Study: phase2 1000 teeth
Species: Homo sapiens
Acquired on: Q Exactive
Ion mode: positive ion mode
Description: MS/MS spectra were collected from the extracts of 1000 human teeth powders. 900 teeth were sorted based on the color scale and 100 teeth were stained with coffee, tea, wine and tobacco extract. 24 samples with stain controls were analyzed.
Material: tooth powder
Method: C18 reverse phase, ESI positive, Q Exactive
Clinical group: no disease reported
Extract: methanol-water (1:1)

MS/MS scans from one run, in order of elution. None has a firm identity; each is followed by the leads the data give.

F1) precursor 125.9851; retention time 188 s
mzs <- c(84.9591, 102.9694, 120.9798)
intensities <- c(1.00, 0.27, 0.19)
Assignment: Probably not a sample metabolite as such: calcium adduct ion, CaC3H4NO2+.

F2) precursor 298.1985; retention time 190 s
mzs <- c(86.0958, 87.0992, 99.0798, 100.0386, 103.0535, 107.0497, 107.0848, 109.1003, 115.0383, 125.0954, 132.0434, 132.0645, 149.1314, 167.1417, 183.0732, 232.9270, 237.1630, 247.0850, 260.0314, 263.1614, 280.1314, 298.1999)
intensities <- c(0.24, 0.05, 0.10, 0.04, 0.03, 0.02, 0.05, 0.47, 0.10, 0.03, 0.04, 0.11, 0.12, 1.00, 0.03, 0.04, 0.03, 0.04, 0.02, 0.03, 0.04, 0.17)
ion <- c("C5H12N+", NA, "C6H11O+", "C4H6NO2+", NA, NA, "C8H11+", "C8H13+", "C5H7O3+", NA, "C8H6NO+", "C5H10NO3+", "C11H17+", "C11H19O+", NA, NA, NA, NA, NA, NA, NA, "C16H28NO4+ (precursor)")
Assignment: Tentative composition C16H28NO4+.

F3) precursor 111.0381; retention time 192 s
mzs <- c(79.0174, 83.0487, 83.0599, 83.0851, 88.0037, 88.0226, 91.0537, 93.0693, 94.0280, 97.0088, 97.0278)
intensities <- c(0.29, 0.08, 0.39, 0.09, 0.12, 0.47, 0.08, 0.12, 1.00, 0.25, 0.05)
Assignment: No annotation.

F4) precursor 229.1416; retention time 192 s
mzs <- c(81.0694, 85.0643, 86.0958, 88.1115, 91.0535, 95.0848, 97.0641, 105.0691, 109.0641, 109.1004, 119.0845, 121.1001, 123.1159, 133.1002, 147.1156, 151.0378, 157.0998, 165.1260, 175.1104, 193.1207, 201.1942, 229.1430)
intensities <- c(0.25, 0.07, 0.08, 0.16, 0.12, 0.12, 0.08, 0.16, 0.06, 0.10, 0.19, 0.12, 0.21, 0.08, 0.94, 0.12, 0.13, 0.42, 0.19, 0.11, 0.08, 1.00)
ion <- c("C6H9+", "C5H9O+", NA, NA, "C7H7+", "C7H11+", "C6H9O+", "C8H9+", "C7H9O+", "C8H13+", "C9H11+", "C9H13+", "C9H15+", "C10H13+ (C2H8O4 lost)", "C11H15+ (CH6O4 lost)", NA, "C12H13+ (H8O4 lost)", "C11H17O+ (CH2O2 + H2O lost)", "C12H15O+ (3 H2O lost)", "C12H17O2+ (2 H2O lost)", NA, "C12H21O4+ (precursor)")
Assignment: Likely the lipid FA 12:2;O2 (C12H20O4, [M+H]+).

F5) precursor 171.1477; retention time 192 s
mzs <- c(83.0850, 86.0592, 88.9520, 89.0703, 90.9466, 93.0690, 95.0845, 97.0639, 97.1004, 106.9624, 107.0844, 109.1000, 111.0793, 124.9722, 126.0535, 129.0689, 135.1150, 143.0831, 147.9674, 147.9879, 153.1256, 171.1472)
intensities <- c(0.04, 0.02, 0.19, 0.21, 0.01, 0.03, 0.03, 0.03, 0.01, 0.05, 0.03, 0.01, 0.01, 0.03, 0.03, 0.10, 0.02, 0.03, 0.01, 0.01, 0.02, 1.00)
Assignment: Likely formula C9H18N2O ([M+H]+, ion C9H19N2O+).

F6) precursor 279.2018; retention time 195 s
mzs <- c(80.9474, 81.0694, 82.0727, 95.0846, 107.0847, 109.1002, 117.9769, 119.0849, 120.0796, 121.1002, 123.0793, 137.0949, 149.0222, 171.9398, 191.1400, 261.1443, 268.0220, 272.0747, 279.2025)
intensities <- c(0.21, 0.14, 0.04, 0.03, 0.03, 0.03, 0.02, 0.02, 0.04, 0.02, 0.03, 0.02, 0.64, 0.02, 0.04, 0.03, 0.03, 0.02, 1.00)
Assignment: The ion is C14H28N2NaO2+. This ion alone may not settle the call.

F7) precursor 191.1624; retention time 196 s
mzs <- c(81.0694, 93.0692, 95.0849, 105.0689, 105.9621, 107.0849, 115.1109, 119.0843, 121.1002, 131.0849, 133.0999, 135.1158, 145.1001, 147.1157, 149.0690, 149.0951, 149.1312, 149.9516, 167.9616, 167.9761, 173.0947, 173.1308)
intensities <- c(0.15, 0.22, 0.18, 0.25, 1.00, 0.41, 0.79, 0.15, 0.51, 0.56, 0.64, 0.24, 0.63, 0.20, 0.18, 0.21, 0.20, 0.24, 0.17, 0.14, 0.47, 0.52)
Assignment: Small ions: 115.1109 C7H15O+.

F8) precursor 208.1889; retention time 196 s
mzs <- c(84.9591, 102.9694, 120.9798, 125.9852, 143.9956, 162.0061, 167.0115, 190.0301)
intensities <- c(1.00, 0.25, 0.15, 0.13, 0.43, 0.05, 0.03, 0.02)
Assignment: Tentative composition C10H26NO3+. This ion alone may not settle the call. Much of the strong signal is not assigned to this ion.

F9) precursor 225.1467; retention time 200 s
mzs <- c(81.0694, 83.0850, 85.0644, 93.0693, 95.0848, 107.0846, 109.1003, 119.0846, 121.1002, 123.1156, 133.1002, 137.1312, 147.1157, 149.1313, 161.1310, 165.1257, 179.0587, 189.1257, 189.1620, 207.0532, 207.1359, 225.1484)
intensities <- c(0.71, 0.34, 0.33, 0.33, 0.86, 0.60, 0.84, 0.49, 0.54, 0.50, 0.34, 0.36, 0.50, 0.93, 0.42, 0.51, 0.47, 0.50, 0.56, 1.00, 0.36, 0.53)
ion <- c("C6H9+", "C6H11+", "C5H9O+", "C7H9+", "C7H11+", "C8H11+", "C8H13+", "C9H11+", "C9H13+", "C9H15+", "C10H13+ (C3H8O3 lost)", "C10H17+ (C3H4O3 lost)", "C11H15+ (C2H6O3 lost)", "C11H17+ (C2H4O3 lost)", "C12H17+ (CH2O2 + H2O lost)", "C11H17O+ (C2H4O2 lost)", NA, "C13H17O+ (2 H2O lost)", NA, NA, "C13H19O2+ (H2O lost)", "C13H21O3+ (precursor)")
Assignment: The ion is C13H21O3+.

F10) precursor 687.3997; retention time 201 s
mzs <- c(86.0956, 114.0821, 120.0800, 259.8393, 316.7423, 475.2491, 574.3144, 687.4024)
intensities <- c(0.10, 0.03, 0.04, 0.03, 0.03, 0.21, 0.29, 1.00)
ion <- c("C5H12N+", NA, "C8H10N+", NA, NA, "C22H36N4NaO6+", "C27H45N5NaO7+", "C33H56N6NaO8+ (precursor)")
Assignment: Likely formula C33H56N6O8 ([M+Na]+, ion C33H56N6NaO8+). A better scan would help confirm this.

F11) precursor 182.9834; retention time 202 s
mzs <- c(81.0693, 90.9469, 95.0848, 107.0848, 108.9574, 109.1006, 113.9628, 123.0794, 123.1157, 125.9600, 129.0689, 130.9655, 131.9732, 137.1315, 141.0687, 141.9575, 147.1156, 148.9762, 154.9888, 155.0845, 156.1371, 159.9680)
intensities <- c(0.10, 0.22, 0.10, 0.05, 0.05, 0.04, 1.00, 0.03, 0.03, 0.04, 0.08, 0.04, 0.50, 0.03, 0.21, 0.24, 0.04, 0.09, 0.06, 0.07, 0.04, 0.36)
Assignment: Reads as inorganic or metal-containing ion.

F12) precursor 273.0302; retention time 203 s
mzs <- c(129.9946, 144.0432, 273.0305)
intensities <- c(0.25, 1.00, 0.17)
ion <- c("C4H4NO2S+ (piece *c1nc(C(=O)O)cs1)", "C9H6NO+ (piece *C(=O)c1c[nH]c2ccccc12)", "C13H9N2O3S+ (precursor)")
Assignment: [M+H]+ of C13H8N2O3S, probably Indolokine A5, O=C(O)c1csc(C(=O)c2c[nH]c3ccccc23)n1.
Structure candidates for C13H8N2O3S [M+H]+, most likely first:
Indolokine A5, O=C(O)c1csc(C(=O)c2c[nH]c3ccccc23)n1, p=73%
1H-indole-3-carbonyl 1,3-thiazole-4-carboxylate, O=C(OC(=O)c1c[nH]c2ccccc12)c1cscn1, p=3%
something else, p=24%

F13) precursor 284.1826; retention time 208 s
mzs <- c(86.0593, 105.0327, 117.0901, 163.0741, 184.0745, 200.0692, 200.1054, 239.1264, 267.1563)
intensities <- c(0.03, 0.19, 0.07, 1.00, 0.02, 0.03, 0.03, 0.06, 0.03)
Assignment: Tentative composition C15H26NO4+. Much of the strong signal is not assigned to this ion.

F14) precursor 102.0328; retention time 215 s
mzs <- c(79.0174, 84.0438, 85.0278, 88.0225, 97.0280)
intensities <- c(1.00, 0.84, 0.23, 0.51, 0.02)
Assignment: The ion is C7H4N+. This ion alone may not settle the call.

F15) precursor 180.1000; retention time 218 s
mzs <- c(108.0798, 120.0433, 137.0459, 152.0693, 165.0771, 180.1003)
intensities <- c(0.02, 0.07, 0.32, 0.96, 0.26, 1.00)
ion <- c(NA, "C7H6NO+ (C3H8O lost)", "C7H7NO2+•", "C8H10NO2+ (C2H4 lost)", "C9H11NO2+•", "C10H14NO2+ (precursor)")
Assignment: Tentatively ethyl 4-(methylamino)benzoate, CCOC(=O)c1ccc(NC)cc1 (C10H13NO2, [M+H]+). Likely class: Benzene and substituted derivatives.
Structure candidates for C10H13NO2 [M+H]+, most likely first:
ethyl 4-(methylamino)benzoate, CCOC(=O)c1ccc(NC)cc1, p=54%
something else, p=46%

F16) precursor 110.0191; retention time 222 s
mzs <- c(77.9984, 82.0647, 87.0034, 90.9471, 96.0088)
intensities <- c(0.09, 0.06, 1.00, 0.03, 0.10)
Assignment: Probably not a sample metabolite as such: magnesium adduct ion, MgC2H4N3O+. A better scan would help confirm this.

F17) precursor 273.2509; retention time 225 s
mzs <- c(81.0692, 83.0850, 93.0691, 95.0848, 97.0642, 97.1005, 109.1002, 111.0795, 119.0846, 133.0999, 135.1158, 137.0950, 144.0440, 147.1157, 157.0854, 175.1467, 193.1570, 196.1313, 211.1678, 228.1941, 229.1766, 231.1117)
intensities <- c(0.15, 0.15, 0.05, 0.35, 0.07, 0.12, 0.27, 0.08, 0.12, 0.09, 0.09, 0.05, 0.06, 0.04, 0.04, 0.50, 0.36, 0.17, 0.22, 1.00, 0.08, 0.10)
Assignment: Precursor loses C2H7N to 228.1941.

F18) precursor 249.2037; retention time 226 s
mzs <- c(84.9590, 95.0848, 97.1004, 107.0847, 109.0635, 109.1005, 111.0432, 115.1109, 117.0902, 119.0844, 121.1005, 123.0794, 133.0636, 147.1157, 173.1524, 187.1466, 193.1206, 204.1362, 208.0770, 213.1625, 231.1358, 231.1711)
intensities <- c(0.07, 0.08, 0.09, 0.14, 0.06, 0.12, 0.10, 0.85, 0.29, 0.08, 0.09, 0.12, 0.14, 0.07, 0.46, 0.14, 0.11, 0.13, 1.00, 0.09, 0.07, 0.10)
ion <- c(NA, "C7H11+", "C7H13+", "C8H11+", "C7H9O+", "C8H13+", NA, "C7H15O+", "C6H13O2+", "C9H11+", "C9H13+", "C8H11O+", NA, "C11H15+", "C10H21O2+ (C3H8O2 lost)", NA, NA, NA, NA, NA, NA, NA)
Assignment: Likely formula C13H28O4 ([M+H]+, ion C13H29O4+). Likely class: Organooxygen compounds.
Structure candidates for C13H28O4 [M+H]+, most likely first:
Tri(propylene glycol) butyl ether, CCCCOCC(C)OCC(C)OCC(C)O, p=18%
2-[2-(2-butoxypropoxy)propoxy]propan-1-ol, CCCCOC(C)COC(C)COC(C)CO, p=5%
3-[3-(3-butoxypropoxy)propoxy]propan-1-ol, CCCCOCCCOCCCOCCCO, p=4%
something else, p=73%

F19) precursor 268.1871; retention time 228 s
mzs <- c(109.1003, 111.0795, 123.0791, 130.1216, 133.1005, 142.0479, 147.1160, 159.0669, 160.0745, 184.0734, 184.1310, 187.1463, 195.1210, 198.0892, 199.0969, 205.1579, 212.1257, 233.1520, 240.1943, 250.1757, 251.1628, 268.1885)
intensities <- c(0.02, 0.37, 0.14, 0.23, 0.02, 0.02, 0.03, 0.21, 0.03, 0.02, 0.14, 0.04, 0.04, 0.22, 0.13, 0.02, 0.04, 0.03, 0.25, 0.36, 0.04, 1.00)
ion <- c("C8H13+", "C7H11O+", "C8H11O+", "C7H16NO+", "C10H13+", "C6H8NO3+", "C11H15+", NA, NA, NA, "C10H18NO2+ (C5H8O lost)", "C14H19+ (CH7NO3 lost)", NA, NA, NA, "C14H21O+ (CH5NO2 lost)", "C11H18NO3+ (C4H8 lost)", "C15H21O2+ (H2O + NH3 lost)", "C14H26NO2+ (CO lost)", NA, "C15H23O3+ (NH3 lost)", "C15H26NO3+ (precursor)")
Assignment: Tentative composition C15H26NO3+.

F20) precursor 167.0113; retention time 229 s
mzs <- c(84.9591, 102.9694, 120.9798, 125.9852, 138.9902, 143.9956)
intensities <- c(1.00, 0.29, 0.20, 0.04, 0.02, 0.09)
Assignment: Reads as inorganic or metal-containing ion.

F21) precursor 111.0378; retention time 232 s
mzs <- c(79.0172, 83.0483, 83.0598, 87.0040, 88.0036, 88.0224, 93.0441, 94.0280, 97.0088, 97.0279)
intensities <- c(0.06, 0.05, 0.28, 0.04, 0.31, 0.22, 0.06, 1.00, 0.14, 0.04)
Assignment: No annotation.

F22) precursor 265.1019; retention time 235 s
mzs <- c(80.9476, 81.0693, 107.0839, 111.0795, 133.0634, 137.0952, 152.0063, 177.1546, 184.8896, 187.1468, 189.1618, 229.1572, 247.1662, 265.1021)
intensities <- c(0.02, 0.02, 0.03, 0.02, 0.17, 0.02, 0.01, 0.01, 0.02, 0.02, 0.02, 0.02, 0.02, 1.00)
ion <- c(NA, "C6H9+", "C8H11+", "C7H11O+", "C9H9O+", "C9H13O+", NA, NA, NA, NA, NA, NA, NA, "C12H18NaO5+ (precursor)")
Assignment: Tentative composition C12H18NaO5+.
Structure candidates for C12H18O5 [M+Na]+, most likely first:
dimethyl 2-[(1R)-3-oxocycloheptyl]propanedioate, COC(=O)C(C(=O)OC)C1CCCCC(=O)C1, p=11%
something else, p=89%
